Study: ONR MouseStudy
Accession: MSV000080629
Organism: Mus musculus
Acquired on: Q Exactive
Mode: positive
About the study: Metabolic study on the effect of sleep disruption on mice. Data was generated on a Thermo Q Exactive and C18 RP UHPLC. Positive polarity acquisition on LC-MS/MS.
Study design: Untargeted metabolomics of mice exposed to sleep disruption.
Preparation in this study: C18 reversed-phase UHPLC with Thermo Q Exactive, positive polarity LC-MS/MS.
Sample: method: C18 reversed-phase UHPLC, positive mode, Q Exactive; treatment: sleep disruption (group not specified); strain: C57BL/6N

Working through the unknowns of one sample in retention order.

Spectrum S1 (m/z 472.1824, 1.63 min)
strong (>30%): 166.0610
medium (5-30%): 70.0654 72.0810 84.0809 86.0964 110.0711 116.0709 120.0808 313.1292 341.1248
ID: Low-mass fragments fit 120.0808 C8H10N+, 116.0709 C5H10NO2+, 110.0711 C5H8N3+, 86.0964 C5H12N+, 84.0809 C5H10N+, 72.0810 C4H10N+, 70.0654 C4H8N+. Candidate ion formulas, none certain: C22H26N5O7+ (100% of fragment height).

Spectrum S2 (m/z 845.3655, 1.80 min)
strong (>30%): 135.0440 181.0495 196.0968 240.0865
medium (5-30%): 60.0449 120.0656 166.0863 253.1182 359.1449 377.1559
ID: Low-mass fragments fit 120.0656 C4H10NO3+, 60.0449 C2H6NO+.

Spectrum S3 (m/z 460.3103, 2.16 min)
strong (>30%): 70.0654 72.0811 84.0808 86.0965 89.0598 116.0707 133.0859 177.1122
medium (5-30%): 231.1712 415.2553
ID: Low-mass fragments fit 133.0859 C6H13O3+, 116.0707 C5H10NO2+, 89.0598 C4H9O2+, 86.0965 C5H12N+, 84.0808 C5H10N+, 72.0811 C4H10N+, 70.0654 C4H8N+.

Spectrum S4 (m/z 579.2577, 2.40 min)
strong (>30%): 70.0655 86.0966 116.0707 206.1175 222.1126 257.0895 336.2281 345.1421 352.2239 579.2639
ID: Low-mass fragments fit 116.0707 C5H10NO2+, 86.0966 C5H12N+, 70.0655 C4H8N+.

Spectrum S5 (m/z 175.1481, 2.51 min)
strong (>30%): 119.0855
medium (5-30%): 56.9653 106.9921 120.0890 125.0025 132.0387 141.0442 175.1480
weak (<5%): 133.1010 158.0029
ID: Best ion formula, uncertain: C13H19+.
Annotated peaks: 175.1480 C13H19+ (precursor); 133.1010 C10H13+ (C3H6 lost); 119.0855 C9H11+ (C4H8 lost)

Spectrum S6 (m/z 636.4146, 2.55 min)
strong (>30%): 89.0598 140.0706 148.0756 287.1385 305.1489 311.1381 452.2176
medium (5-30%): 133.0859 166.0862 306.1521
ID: Low-mass fragments fit 140.0706 C7H10NO2+, 133.0859 C6H13O3+, 89.0598 C4H9O2+.

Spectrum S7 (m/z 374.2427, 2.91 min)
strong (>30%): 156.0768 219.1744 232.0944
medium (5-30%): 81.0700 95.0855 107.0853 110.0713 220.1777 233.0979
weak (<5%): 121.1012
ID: C21H32N3O3+; most likely C21H31N3O3 as [M+H]+. No structure assigned. A better scan would help confirm this.
Ranked candidates for C21H31N3O3 [M+H]+: CC(C)(C)c1cc(CNC(Cc2cnc[nH]2)C(=O)O)cc(C(C)(C)C)c1O (in silico), p=0.16; other, p=0.84
Annotated peaks: 219.1744 C15H23O+ (C6H9N3O2 lost); 156.0768 C6H10N3O2+; 121.1012 C9H13+; 110.0713 C5H8N3+; 107.0853 C8H11+; 95.0855 C7H11+; 81.0700 C6H9+

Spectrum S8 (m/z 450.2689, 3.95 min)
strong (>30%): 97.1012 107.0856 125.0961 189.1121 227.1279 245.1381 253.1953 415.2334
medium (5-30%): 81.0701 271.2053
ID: Best ion formula, uncertain: C21H40NO9+.
Annotated peaks: 415.2334 C21H35O8+ (H2O + NH3 lost); 271.2053 C19H27O+ (C2H13NO8 lost); 253.1953 C19H25+ (C2H15NO9 lost); 245.1381 C12H21O5+; 227.1279 C12H19O4+; 189.1121 C9H17O4+; 125.0961 C8H13O+; 107.0856 C8H11+; 97.1012 C7H13+; 81.0701 C6H9+

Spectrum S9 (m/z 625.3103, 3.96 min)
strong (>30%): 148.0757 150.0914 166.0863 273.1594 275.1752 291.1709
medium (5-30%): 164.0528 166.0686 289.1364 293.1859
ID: Low-mass fragments fit 150.0914 C9H12NO+.

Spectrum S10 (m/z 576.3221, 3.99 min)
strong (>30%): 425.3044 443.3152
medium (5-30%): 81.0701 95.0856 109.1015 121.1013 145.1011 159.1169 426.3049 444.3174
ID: Low-mass fragments fit 159.1169 C12H15+, 145.1011 C11H13+, 121.1013 C9H13+, 109.1015 C8H13+, 95.0856 C7H11+, 81.0701 C6H9+.

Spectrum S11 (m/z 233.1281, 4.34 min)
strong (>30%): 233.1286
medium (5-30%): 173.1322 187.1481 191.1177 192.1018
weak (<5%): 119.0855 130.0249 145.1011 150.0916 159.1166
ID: Best ion formula, uncertain: C13H17N2O2+.
Annotated peaks: 233.1286 C13H17N2O2+ (precursor); 192.1018 C11H14NO2+ (C2H3N lost); 191.1177 C11H15N2O+ (C2H2O lost); 159.1166 C12H15+ (CH2N2O2 lost); 150.0916 C9H12NO+ (C4H5NO lost); 145.1011 C11H13+ (C2H4N2O2 lost); 119.0855 C9H11+ (C4H6N2O2 lost)

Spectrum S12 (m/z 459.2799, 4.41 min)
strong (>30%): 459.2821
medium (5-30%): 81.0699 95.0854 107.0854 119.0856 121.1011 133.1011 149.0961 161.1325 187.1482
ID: Candidate ion formulas, none certain: C20H43O11+ (100% of fragment height). Top candidate: [M+H]+ of C20H42O11. Assuming C20H43O11+: main product ions: 187.1482 C14H19+, 161.1325 C12H17+, 149.0961 C10H13O+, 133.1011 C10H13+, 121.1011 C9H13+, 119.0856 C9H11+, 107.0854 C8H11+, 95.0854 C7H11+, 81.0699 C6H9+.

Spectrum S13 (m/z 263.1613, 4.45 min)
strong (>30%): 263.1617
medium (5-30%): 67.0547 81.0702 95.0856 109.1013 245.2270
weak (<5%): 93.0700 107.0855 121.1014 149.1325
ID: Best ion formula, uncertain: C14H24NaO3+.
Annotated peaks: 263.1617 C14H24NaO3+ (precursor); 149.1325 C11H17+ (C3H7NaO3 lost); 121.1014 C9H13+ (C5H11NaO3 lost); 109.1013 C8H13+ (C6H11NaO3 lost); 107.0855 C8H11+ (C6H13NaO3 lost); 95.0856 C7H11+ (C7H13NaO3 lost); 93.0700 C7H9+ (C7H15NaO3 lost); 81.0702 C6H9+ (C8H15NaO3 lost); 67.0547 C5H7+ (C9H17NaO3 lost)

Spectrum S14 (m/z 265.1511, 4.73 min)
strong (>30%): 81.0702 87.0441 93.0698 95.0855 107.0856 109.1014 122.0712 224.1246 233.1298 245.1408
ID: Low-mass fragments fit 109.1014 C8H13+, 107.0856 C8H11+, 95.0855 C7H11+, 93.0698 C7H9+, 87.0441 C4H7O2+, 81.0702 C6H9+.

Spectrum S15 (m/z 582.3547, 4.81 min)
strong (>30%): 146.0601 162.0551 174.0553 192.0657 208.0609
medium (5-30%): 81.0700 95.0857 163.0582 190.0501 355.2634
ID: Low-mass fragments fit 95.0857 C7H11+, 81.0700 C6H9+.

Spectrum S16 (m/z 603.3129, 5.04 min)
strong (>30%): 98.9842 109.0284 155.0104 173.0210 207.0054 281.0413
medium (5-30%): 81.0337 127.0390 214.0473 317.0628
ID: Best ion formula, uncertain: C26H52O13P+.
Annotated peaks: 317.0628 C9H18O10P+; 281.0413 C9H14O8P+; 214.0473 C9H10O6+•; 207.0054 C6H8O6P+; 173.0210 C3H10O6P+; 155.0104 C3H8O5P+; 127.0390 C6H7O3+; 109.0284 C6H5O2+; 98.9842 H4O4P+; 81.0337 C5H5O+

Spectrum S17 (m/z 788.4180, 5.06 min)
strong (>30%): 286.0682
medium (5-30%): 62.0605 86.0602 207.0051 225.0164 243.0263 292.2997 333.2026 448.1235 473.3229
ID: Low-mass fragments fit 86.0602 C4H8NO+, 62.0605 C2H8NO+.

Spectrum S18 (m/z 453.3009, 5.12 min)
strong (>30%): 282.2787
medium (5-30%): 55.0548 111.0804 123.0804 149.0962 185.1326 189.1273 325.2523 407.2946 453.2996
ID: The ion is C29H41O4+.

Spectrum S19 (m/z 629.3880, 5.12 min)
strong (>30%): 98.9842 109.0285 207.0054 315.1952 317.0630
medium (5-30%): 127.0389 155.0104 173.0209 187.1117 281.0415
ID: Low-mass fragments fit 127.0389 C6H7O3+, 109.0285 C6H5O2+.
